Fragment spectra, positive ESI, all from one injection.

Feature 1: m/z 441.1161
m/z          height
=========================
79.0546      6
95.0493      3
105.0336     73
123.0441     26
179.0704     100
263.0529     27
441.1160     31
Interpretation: Likely formula C21H22O9 ([M+Na]+, ion C21H22NaO9+). Another ion of the same compound would help confirm this. Estimated probability 0.83. RT 3.8 min.
Annotated peaks: 441.1160 C21H22NaO9+ precursor | 263.0529 C11H12NaO6+ | 179.0704 C10H11O3+ | 123.0441 C7H7O2+ | 105.0336 C7H5O+ | 79.0546 C6H7+

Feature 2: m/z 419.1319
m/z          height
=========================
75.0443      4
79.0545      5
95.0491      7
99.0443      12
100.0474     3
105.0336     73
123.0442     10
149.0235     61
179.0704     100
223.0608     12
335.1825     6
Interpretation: Tentative composition C19H24NaO9+. The call may need more than this one scan. Estimated probability 0.61. RT 3.9 min.
Ranked candidates for C19H24O9 [M+Na]+: 0.11 COc1cc(C(O)C(CO)Oc2c(OC)cc(O)cc2OC)cc(OC)c1O (in silico) | 0.89 other
Annotated peaks: 223.0608 C11H11O5+ | 179.0704 C10H11O3+ | 149.0235 C8H5O3+ | 123.0442 C7H7O2+ | 105.0336 C7H5O+ | 99.0443 C5H7O2+ | 95.0491 C6H7O+ | 79.0545 C6H7+

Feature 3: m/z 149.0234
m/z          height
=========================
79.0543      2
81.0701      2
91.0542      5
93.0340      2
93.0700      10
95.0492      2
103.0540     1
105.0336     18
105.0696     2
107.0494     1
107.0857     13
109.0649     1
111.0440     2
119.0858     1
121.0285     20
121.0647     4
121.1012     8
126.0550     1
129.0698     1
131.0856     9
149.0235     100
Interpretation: Ion formula C8H5O3+; adduct and structure open. RT 3.9 min.

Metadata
Species named by the depositors: Homo sapiens
MS platform: Q Exactive
Material: surface swab
Extract: ethanol
Setting: house
Dataset: Homechem LCMS data
